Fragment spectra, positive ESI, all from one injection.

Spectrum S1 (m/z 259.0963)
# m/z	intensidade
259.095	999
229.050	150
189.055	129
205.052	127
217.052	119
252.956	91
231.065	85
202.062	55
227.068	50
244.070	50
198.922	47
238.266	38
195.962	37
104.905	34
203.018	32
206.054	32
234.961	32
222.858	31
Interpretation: C15H15O4+; most likely C15H14O4 as [M+H]+. No structure assigned. Retention time: 8.2 min.

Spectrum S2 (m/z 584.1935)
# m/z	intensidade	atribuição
584.190	999	precursor
273.062	991	C11H13O8+
274.069	458	C14H12NO5+
272.055	286	C14H10NO5+
244.065	250	C6H14NO9+
313.146	157
246.071	149
245.062	142
231.050	137	C9H11O7+
255.062	134
478.678	126
320.201	119
582.210	111
267.093	101
483.179	101	C30H27O6+
283.037	96
581.356	94
97.009	86
Interpretation: Tentative composition C33H30NO9+. This scan alone may not settle the call. Retention time: 8.3 min.

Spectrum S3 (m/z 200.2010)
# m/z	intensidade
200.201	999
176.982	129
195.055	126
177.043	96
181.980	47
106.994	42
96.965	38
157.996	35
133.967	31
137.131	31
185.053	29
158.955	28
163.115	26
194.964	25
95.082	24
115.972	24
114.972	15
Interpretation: Tentative composition C12H26NO+. This scan alone may not settle the call. Retention time: 8.3 min.

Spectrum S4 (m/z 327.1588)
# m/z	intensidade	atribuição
271.096	999	C16H15O4+ (loss of C4H8)
327.159	752	precursor
272.099	117
241.049	74	C14H9O4+ (loss of C6H14)
226.062	65
241.084	51	C15H13O3+ (loss of C5H10O)
213.090	42	C14H13O2+
213.057	39
256.073	34
197.062	33
198.070	32
217.050	30
185.096	27
239.070	25
243.099	24
227.064	21
210.066	20
Interpretation: C20H23O4+; most likely C20H22O4 as [M+H]+. No structure assigned. Retention time: 8.3 min.
Ranked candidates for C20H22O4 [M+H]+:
  0.08 Dipetalin, COc1c2c(c3ccc(=O)oc3c1CC=C(C)C)OC(C)(C)C=C2
  0.03 COc1c(CC=C(C)C)c2c(c3oc(=O)ccc13)C=CC(C)(C)O2
  0.89 none of these

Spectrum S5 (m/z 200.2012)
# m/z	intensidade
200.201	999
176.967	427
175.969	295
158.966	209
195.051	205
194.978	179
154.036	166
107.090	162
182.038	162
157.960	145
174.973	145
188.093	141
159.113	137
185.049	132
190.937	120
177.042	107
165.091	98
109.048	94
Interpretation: Tentative composition C12H26NO+. Much of the strong signal is not assigned to this ion. Retention time: 8.3 min.

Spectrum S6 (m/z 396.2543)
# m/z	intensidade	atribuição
396.255	999	precursor
166.049	870	C8H8NO3+
121.029	512	C7H5O2+
328.188	235	C20H26NO3+ (loss of C5H8)
234.118	132
167.052	87
161.134	77
150.057	76
119.085	54	C9H11+
327.140	49
378.211	48
163.151	44
105.053	43
159.119	41
187.057	41
105.070	39	C8H9+
121.099	38
284.856	38
Interpretation: C25H34NO3+; most likely C25H33NO3 as [M+H]+. No structure assigned. This scan alone may not settle the call. Retention time: 8.3 min.

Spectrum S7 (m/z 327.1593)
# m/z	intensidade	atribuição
271.097	999	C16H15O4+ (loss of C4H8)
327.159	907	precursor
241.050	77	C14H9O4+ (loss of C6H14)
272.100	70
226.062	60
213.052	55
195.078	51
256.074	46
241.086	38
223.075	36
199.074	34
169.065	32
213.087	31
239.068	28
242.087	26
217.049	25
185.065	24
211.074	20
Interpretation: C20H23O4+; most likely C20H22O4 as [M+H]+. No structure assigned. Retention time: 8.4 min.
Ranked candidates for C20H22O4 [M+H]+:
  0.08 Dipetalin, COc1c2c(c3ccc(=O)oc3c1CC=C(C)C)OC(C)(C)C=C2
  0.03 COc1c(CC=C(C)C)c2c(c3oc(=O)ccc13)C=CC(C)(C)O2
  0.89 none of these

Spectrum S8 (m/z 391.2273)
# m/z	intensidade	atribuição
241.085	999	C15H13O3+
255.101	743	C16H15O3+
175.039	711	C10H7O3+
215.070	421	C13H11O3+
391.226	395	precursor
163.148	360	C12H19+
242.089	294
269.115	251	C17H17O3+
267.102	233	C17H15O3+
349.145	165
189.052	160
282.118	127
107.084	121	C8H11+
253.091	118
213.052	96
161.132	94	C12H17+
176.041	87
199.047	82
Interpretation: Tentative composition C26H31O3+. This scan alone may not settle the call. Retention time: 8.4 min.

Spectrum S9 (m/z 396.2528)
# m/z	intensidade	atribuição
396.255	999	precursor
166.051	978	C8H8NO3+
121.028	704	C7H5O2+
167.056	185
150.053	154	C8H8NO2+
161.129	150
166.026	114
189.090	91	C12H13O2+
354.898	86
328.190	82	C20H26NO3+ (loss of C5H8)
168.056	79
329.195	73
211.077	70
235.076	70
177.045	65
109.104	63
82.068	61
206.156	58
Interpretation: Tentative composition C25H34NO3+. This scan alone may not settle the call. Retention time: 8.4 min.

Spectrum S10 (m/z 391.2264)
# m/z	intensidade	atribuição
241.085	999	C15H13O3+
255.101	739	C16H15O3+
175.039	550	C10H7O3+
391.228	468	precursor
163.148	328	C12H19+
267.102	283	C17H15O3+
215.071	218	C13H11O3+
229.087	151	C14H13O3+
149.133	124	C11H17+
135.116	111	C10H15+
242.090	100
281.117	99	C18H17O3+
256.106	96
95.084	91	C7H11+
189.053	90	C11H9O3+
81.070	88	C6H9+
269.116	84	C17H17O3+
283.132	82	C18H19O3+
Interpretation: Tentative composition C26H31O3+. This scan alone may not settle the call. Retention time: 8.4 min.

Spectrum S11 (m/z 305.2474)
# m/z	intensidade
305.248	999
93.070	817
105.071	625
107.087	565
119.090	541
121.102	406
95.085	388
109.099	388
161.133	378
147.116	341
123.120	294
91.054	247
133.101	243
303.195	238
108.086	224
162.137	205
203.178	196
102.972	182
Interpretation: Composition C20H33O2+; not identified further. Retention time: 8.4 min.

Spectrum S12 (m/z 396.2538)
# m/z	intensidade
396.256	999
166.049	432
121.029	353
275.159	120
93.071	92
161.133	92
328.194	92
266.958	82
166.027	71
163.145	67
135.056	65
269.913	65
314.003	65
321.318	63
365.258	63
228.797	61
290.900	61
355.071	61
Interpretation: Tentative composition C25H34NO3+. This scan alone may not settle the call. Retention time: 8.4 min.

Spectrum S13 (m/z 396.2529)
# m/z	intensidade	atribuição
166.050	999	C8H8NO3+
396.254	705	precursor
121.028	378	C7H5O2+
328.191	226	C20H26NO3+ (loss of C5H8)
234.114	212	C13H16NO3+
122.057	166
150.055	125	C8H8NO2+
93.068	120
301.890	120
105.066	96
122.033	94
167.054	82
330.186	82	C23H24NO+ (loss of C2H10O2)
338.136	82
94.072	77
217.081	77
340.113	77
340.887	77
Interpretation: Tentative composition C25H34NO3+. This scan alone may not settle the call. Retention time: 8.4 min.

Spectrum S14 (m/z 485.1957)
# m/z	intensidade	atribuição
189.055	999	C11H9O3+
485.195	756
363.085	475	C21H15O6+
203.069	385	C12H11O3+
309.148	261	C20H21O3+
283.134	202	C18H19O3+
215.070	141	C13H11O3+
190.057	139
159.046	128
131.049	123	C9H7O+
377.103	121	C22H17O6+
255.104	109
229.086	102	C14H13O3+
243.101	100	C15H15O3+
364.091	89
389.102	77	C23H17O6+ (loss of C7H12)
204.074	76
310.152	69
Interpretation: C30H29O6+; most likely C30H28O6 as [M+H]+. No structure assigned. Retention time: 8.4 min.

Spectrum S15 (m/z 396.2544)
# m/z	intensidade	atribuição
396.252	999	precursor
166.049	930	C8H8NO3+
121.029	231	C7H5O2+
328.192	223	C20H26NO3+ (loss of C5H8)
234.112	147	C13H16NO3+
107.084	91
151.057	79
161.134	78
206.154	77	C13H20NO+
167.051	72
150.053	60
387.977	55
280.082	46
310.185	46
387.179	45
286.155	43
164.156	42
350.377	42
Interpretation: Tentative composition C25H34NO3+. Retention time: 8.4 min.

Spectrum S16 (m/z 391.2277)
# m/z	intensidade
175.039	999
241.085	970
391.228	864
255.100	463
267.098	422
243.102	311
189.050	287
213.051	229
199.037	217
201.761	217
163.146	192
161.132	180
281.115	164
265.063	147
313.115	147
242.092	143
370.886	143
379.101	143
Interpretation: Tentative composition C26H31O3+. This scan alone may not settle the call. Retention time: 8.4 min.

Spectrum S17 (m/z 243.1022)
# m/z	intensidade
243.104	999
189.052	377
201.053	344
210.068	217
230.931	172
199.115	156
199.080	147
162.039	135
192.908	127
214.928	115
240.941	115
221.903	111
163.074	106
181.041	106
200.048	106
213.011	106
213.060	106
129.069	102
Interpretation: Tentative composition C15H15O3+. Retention time: 8.4 min.

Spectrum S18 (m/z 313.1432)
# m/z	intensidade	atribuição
257.080	999	C15H13O4+ (loss of C4H8)
313.142	704	precursor
215.072	295
149.061	202
239.070	171	C15H11O3+ (loss of C4H10O)
211.076	132	C14H11O2+
301.100	120
187.038	108	C11H7O3+
227.068	108	C14H11O3+ (loss of C5H10O)
181.018	105
275.018	105
232.866	99
279.062	93
248.943	90
174.116	87
297.897	87
268.113	84
299.912	84
Interpretation: C19H21O4+; most likely C19H20O4 as [M+H]+. No structure assigned. Retention time: 8.4 min.

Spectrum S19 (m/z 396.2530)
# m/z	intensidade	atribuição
166.050	999	C8H8NO3+
396.255	895	precursor
121.028	348	C7H5O2+
150.054	323	C8H8NO2+
385.117	215
234.112	178	C13H16NO3+
163.154	176
328.191	159	C20H26NO3+ (loss of C5H8)
325.138	138
381.207	104
93.069	94	C7H9+
331.052	91
161.131	89
167.047	85
138.056	79	C7H8NO2+
359.862	79
313.148	77
310.884	70
Interpretation: Tentative composition C25H34NO3+. Retention time: 8.4 min.
Ranked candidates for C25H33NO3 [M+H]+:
  0.14 N-(3-acetylphenyl)-4-decoxybenzamide, CCCCCCCCCCOc1ccc(C(=O)Nc2cccc(C(C)=O)c2)cc1
  0.03 COc1cc(C(C)=O)c(N=CC(Cc2ccccc2C)C(C)C)cc1OC(C)C
  0.83 none of these

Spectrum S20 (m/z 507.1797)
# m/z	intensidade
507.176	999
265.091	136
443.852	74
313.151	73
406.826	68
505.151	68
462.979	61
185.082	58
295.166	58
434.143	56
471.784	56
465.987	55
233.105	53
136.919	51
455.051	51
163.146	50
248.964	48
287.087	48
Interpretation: Tentative composition C30H28NaO6+. This scan alone may not settle the call. Retention time: 8.5 min.

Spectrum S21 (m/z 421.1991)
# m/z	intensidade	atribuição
421.201	999	precursor
403.187	629	C24H28NaO4+ (loss of H2O)
404.196	241
419.224	107
243.090	82
347.257	80
402.200	74
229.083	68	C12H14NaO3+
336.301	68
300.105	66
315.807	66
211.066	64
400.281	64
177.058	62
403.321	62
387.077	56
392.862	56
323.134	54
Interpretation: Tentative composition C24H30NaO5+. Retention time: 8.5 min.

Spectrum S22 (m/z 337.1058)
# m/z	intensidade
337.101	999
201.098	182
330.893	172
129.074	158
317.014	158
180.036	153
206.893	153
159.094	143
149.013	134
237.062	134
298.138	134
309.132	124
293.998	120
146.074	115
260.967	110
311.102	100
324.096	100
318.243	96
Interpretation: Tentative composition C18H18NaO5+. This scan alone may not settle the call. Much of the strong signal is not assigned to this ion. Retention time: 8.5 min.

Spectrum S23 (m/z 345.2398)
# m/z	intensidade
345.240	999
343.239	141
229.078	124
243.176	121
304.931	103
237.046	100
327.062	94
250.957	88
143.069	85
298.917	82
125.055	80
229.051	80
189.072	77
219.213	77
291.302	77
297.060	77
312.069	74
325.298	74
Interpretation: Tentative composition C20H34NaO3+. This scan alone may not settle the call. Retention time: 8.5 min.

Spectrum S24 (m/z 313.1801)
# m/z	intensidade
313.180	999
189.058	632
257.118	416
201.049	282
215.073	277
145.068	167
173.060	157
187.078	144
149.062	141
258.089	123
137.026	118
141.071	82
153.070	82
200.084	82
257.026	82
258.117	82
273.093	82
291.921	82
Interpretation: Tentative composition C20H25O3+. Much of the strong signal is not assigned to this ion. Retention time: 8.5 min.

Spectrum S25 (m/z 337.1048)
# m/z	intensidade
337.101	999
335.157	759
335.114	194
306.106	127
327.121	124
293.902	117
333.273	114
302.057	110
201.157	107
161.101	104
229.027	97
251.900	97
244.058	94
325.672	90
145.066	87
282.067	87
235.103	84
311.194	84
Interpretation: Tentative composition C18H18NaO5+. This scan alone may not settle the call. Much of the strong signal is not assigned to this ion. Retention time: 8.6 min.

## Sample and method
Sample origin: Citrus sinensis
Mass spectrometer: maXis 4G
Preparation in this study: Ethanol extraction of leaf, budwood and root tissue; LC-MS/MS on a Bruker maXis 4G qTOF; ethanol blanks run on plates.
Disease rating: 0.5
Strain: Parson Brown scion
Material: Roots
Extract: ethanol
Genotype: rootstock Sour Orange
Setting: orchard grove
Dataset: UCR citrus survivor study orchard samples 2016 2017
